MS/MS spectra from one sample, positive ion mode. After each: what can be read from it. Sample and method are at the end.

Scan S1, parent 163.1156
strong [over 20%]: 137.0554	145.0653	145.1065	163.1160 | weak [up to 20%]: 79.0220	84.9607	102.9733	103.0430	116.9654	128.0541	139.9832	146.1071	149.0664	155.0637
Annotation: Best ion formula, uncertain: C8H19OS+. This scan alone may not settle the call. Retention 4.6 min.

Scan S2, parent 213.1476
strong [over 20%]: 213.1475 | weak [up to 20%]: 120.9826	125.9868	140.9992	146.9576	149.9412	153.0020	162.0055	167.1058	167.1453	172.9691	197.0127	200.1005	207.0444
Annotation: Best ion formula, uncertain: C12H21O3+. This scan alone may not settle the call. Retention 4.7 min.

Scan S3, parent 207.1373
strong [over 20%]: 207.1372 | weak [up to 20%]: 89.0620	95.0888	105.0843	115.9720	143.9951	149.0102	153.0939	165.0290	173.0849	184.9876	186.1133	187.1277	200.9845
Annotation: Best ion formula, uncertain: C13H19O2+. May be an in-source fragment. Retention 4.9 min.

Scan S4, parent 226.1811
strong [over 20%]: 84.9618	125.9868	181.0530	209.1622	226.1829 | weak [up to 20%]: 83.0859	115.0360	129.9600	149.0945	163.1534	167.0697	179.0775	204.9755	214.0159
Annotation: Small ions: 83.0859 C6H11+. No confident formula. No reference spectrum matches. Retention 5.1 min.

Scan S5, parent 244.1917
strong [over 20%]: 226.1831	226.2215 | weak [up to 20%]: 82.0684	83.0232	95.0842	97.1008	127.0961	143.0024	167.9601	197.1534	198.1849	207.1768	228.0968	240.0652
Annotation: Best ion formula, uncertain: C13H26NO3+. Some main peaks are unassigned, so the spectrum may be mixed. Retention 5.1 min.

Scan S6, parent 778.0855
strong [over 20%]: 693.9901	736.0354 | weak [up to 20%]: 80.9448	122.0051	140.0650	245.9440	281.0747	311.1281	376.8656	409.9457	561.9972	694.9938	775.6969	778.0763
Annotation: Mass differences fit C3H6 to 736.0354. No confident formula. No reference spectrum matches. Retention 5.5 min.

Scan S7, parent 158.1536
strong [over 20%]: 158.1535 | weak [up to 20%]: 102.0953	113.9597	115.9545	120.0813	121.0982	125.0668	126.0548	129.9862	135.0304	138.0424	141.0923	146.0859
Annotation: Best ion formula, uncertain: C9H20NO+. This scan alone may not settle the call. Retention 5.5 min.

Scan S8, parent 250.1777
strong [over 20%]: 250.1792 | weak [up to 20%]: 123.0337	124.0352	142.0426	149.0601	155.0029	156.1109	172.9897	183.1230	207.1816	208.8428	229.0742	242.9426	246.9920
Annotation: Ion formula C13H25NNaO2+; adduct and structure open. Another ion of the same compound would help confirm this. Retention 5.6 min.

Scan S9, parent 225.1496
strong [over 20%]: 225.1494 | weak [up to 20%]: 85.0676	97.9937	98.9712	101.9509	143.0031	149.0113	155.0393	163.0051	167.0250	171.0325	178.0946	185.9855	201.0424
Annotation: Best ion formula, uncertain: C13H21O3+. This scan alone may not settle the call. Retention 5.7 min.

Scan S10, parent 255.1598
strong [over 20%]: 139.0752 [C8H11O2+]	195.1386 [C12H19O2+ loss of C2H4O2] | weak [up to 20%]: 80.9488	137.0985	149.1382	151.1461	159.0181	173.1329 [C13H17+ loss of CH6O4]	193.0029	195.0395	196.1456	213.0145	215.0603	230.8811
Annotation: Best ion formula, uncertain: C14H23O4+. Retention 5.7 min.

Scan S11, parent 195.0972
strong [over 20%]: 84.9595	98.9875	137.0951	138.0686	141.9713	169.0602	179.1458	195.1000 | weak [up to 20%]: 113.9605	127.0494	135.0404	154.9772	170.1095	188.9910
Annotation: No confident formula. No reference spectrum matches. Retention 5.7 min.

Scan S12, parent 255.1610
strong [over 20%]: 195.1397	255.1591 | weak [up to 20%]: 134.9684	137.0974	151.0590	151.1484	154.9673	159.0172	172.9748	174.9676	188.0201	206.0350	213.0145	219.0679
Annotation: Mass differences fit C2H4O2 to 195.1397. Small ions: 151.1484 C11H19+. No confident formula. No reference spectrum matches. Retention 5.7 min.

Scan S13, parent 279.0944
strong [over 20%]: 201.0463 [C12H10OP+ loss of C6H6]	279.0941 [precursor] | weak [up to 20%]: 122.9995 [C6H4OP+]	130.9997	134.0231	149.0287	158.9930	159.1267	173.0496	200.9621	202.0539 [C12H11OP+•]	219.0574	245.1247	253.0321
Annotation: Tentatively Triphenylphosphine oxide, O=P(c1ccccc1)(c1ccccc1)c1ccccc1 (C18H15OP, [M+H]+). Likely class: Benzene and substituted derivatives. Retention 5.7 min.
Chance of each structure for C18H15OP [M+H]+: Triphenylphosphine oxide, O=P(c1ccccc1)(c1ccccc1)c1ccccc1 0.61; other 0.39

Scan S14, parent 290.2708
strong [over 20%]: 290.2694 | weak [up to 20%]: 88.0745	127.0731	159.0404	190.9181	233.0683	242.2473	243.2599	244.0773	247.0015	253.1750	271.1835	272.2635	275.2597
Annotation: Best ion formula, uncertain: C16H36NO3+. This scan alone may not settle the call. Retention 6.1 min.

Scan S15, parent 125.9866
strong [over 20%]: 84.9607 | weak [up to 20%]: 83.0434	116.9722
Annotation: Likely inorganic or metal-containing ion. This scan alone may not settle the call. Retention 6.1 min.

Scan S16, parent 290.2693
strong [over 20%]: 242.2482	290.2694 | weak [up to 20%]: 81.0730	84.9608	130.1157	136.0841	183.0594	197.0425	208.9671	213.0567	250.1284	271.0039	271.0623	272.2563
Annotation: Best ion formula, uncertain: C16H36NO3+. Retention 6.1 min.

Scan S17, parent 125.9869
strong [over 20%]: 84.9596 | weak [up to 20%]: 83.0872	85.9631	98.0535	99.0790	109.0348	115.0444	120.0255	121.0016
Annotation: Likely inorganic or metal-containing ion. This scan alone may not settle the call. Retention 6.1 min.

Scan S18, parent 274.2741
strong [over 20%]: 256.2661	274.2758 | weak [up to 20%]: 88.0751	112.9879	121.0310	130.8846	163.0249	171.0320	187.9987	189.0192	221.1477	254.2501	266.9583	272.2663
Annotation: Best ion formula, uncertain: C16H36NO2+. Retention 6.2 min.

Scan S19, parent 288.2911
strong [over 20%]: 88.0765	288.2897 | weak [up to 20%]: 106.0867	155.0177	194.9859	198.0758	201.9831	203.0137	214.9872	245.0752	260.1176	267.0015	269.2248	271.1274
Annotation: Best ion formula, uncertain: C17H38NO2+. This scan alone may not settle the call. Some main peaks are unassigned, so the spectrum may be mixed. Retention 6.2 min.

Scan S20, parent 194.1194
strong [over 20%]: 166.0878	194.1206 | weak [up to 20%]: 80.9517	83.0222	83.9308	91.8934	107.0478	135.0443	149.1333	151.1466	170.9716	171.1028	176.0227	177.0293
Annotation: Mass differences fit C2H4 to 166.0878. No confident formula. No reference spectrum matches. Retention 6.3 min.

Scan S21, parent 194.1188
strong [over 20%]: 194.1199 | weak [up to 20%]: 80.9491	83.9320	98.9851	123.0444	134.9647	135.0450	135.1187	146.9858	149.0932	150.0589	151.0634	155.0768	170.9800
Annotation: Mass differences fit C3H9N to 135.0450. Small ions: 123.0444 C7H7O2+. No confident formula. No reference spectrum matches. Retention 6.3 min.

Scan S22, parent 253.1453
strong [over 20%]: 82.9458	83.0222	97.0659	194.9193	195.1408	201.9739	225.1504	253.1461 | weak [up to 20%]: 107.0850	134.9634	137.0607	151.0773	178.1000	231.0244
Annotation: Mass differences fit CO to 225.1504. Small ions: 107.0850 C8H11+. No confident formula. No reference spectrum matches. Retention 6.4 min.

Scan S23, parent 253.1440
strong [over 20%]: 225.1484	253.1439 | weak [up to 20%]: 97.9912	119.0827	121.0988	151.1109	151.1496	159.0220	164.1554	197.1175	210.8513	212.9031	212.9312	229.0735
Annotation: Mass differences fit CO to 225.1484. Formula candidates: C14H21O4+, score 0.36. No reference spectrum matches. Retention 6.4 min.

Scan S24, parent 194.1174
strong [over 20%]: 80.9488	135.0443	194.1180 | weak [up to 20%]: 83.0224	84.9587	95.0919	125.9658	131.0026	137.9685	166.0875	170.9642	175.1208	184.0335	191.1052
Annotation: Ion formula C11H16NO2+; adduct and structure open. Retention 6.6 min.

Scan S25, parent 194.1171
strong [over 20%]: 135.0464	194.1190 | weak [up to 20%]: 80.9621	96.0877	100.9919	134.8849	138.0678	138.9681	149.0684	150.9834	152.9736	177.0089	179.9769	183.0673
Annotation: Ion formula C11H16NO2+; adduct and structure open. This scan alone may not settle the call. Retention 6.6 min.

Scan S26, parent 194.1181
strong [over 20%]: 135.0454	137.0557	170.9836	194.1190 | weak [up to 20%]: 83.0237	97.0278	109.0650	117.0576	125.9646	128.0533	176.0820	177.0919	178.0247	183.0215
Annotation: Ion formula C11H16NO2+; adduct and structure open. This scan alone may not settle the call. Retention 6.6 min.

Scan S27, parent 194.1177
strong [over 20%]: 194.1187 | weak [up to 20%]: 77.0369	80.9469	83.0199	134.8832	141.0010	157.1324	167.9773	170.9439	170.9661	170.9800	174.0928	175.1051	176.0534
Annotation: Best ion formula, uncertain: C11H16NO2+. Retention 6.6 min.

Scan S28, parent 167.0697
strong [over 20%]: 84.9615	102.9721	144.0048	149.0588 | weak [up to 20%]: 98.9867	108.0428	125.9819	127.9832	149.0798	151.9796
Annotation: Best ion formula, uncertain: C9H11O3+. This scan alone may not settle the call. Some main peaks are unassigned, so the spectrum may be mixed. Retention 6.7 min.

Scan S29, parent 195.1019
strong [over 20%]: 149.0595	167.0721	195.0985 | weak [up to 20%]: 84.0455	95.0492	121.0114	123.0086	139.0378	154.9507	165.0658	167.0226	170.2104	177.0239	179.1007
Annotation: Mass differences fit C2H6O to 149.0595. Small ions: 95.0492 C6H7O+. No confident formula. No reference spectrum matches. Retention 6.7 min.

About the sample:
Instrument: maXis 4G
Run type: blank
Title: Nobel twin study blood plasma
MassIVE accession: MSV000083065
